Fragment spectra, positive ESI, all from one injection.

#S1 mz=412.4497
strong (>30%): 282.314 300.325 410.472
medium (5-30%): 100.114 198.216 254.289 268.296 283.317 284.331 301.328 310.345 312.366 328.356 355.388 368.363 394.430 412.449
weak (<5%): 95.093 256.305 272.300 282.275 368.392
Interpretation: Tentative composition C27H58NO+. A better scan would help confirm this. Eluted at 602 s.

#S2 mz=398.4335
strong (>30%): 300.325 [C19H42NO+ loss of C7H14] 338.377 [C23H48N+ loss of C3H8O]
medium (5-30%): 102.094 159.127 181.015 244.265 [C15H34NO+] 282.312 283.316 301.329 310.349 [C21H44N+ loss of C5H12O] 312.358 328.360 [C21H46NO+ loss of C5H10] 329.355 339.380 395.406 396.417 396.455
weak (<5%): 149.026 173.992 199.148 265.142 357.267
Interpretation: Tentative composition C26H56NO+. A better scan would help confirm this. (p = 0.81). Eluted at 602 s.

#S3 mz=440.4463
strong (>30%): 284.295 [C18H38NO+] 336.362 [C23H46N+] 352.359 [C23H46NO+ loss of C5H12O] 354.371 440.444 [C28H58NO2+ (precursor)]
medium (5-30%): 142.155 156.177 170.191 [C11H24N+] 184.206 [C12H26N+] 198.223 [C13H28N+] 215.227 226.261 296.295 [C19H38NO+] 297.306 298.310 [C19H40NO+] 310.348 [C21H44N+] 314.305 [C19H40NO2+] 328.356 338.361 353.365 355.367 370.370 [C23H48NO2+ loss of C5H10]
Interpretation: Tentative composition C28H58NO2+. (p = 0.80). Eluted at 607 s.

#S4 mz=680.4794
strong (>30%): 495.265 [C30H40O4P+] 496.266 551.330 [C34H48O4P+] 607.393 [C38H56O4P+ loss of C4H11N]
medium (5-30%): 439.202 [C26H32O4P+] 440.201 [C25H31NO4P+] 497.273 552.330 608.390 [C37H55NO4P+ loss of C5H12] 609.401 663.457 [C42H64O4P+ loss of NH3] 664.453 [C41H63NO4P+ loss of CH4]
weak (<5%): 383.135 553.342 665.457
Interpretation: Likely Tris(2,4-di-tert-butylphenyl)phosphate, CC(C)(C)c1ccc(OP(=O)(Oc2ccc(C(C)(C)C)cc2C(C)(C)C)Oc2ccc(C(C)(C)C)cc2C(C)(C)C)c(C(C)(C)C)c1 (C42H63O4P, [M+NH4]+). Likely class: Organic phosphoric acids and derivatives. (p = 0.80). Eluted at 616 s.
Structure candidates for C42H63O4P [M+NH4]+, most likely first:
- Tris(2,4-di-tert-butylphenyl)phosphate, CC(C)(C)c1ccc(OP(=O)(Oc2ccc(C(C)(C)C)cc2C(C)(C)C)Oc2ccc(C(C)(C)C)cc2C(C)(C)C)c(C(C)(C)C)c1, p=0.80
- none of these, p=0.20

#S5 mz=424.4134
strong (>30%): 338.378 [C23H48N+ loss of C4H6O2]
medium (5-30%): 339.379 364.394 [C25H50N+ loss of C2H4O2] 382.402 383.410 424.415 [C27H54NO2+ (precursor)]
weak (<5%): 298.310 [C19H40NO+]
Interpretation: Tentative composition C27H54NO2+. (p = 0.76). Eluted at 619 s.

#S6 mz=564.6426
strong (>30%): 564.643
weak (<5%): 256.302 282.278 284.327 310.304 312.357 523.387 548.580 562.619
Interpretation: Tentative composition C39H82N+. A better scan would help confirm this. Eluted at 619 s.

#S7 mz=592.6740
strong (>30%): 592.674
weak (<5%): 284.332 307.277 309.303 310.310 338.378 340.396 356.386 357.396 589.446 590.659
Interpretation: Tentative composition C41H86N+. Eluted at 620 s.

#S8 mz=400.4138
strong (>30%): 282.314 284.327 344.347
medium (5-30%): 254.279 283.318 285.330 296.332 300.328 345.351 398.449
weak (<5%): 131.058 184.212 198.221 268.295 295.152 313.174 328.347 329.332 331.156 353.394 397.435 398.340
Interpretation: Tentative composition C25H54NO2+. A better scan would help confirm this. Eluted at 624 s.

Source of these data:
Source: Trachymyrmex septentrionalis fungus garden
Instrument: maXis
Study design: Fungus garden of the leafcutter-like ant Trachymyrmex septentrionalis was deconstructed into fungus garden samples, corn flour substrate, ant trash and ants. Extracts were profiled by LC-MS/MS to map the chemistry of each component.
Extract: dichloromethane:methanol 2:1
Material: fungus garden
Method: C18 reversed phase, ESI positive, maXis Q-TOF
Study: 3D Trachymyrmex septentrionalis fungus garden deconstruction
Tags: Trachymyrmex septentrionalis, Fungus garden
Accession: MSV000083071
